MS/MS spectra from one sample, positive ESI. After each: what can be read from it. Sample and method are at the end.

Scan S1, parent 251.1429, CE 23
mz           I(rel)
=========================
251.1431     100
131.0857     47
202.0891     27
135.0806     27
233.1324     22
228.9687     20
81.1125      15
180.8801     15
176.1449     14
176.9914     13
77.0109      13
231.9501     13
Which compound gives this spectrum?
Tentative composition C18H19O+. A better scan would help confirm this. The spectrum may be mixed. Retention time: 3.0 min.

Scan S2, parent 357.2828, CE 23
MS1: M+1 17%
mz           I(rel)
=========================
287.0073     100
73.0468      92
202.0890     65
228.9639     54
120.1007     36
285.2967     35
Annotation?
Tentative composition C20H38NO4+. The selected precursor is its M+1 isotope peak. Retention time: 3.6 min.

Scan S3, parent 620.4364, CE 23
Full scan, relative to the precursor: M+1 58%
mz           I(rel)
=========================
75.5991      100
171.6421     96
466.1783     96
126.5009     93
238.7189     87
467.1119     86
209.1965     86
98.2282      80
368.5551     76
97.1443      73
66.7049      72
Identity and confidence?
The ion is C32H62NO10+. A better scan would help confirm this. Some main peaks are unassigned, so the spectrum may be mixed. Retention time: 3.9 min.

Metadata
Species: Homo sapiens
Mass spectrometer: Thermo Orbitrap Exploris 240
Time: 24 hours post infection
Treatment: HCMV infection (TB40/E-GFP)
Material: cultured fibroblast cells
Strain: HFF-hTERT fibroblasts
Title: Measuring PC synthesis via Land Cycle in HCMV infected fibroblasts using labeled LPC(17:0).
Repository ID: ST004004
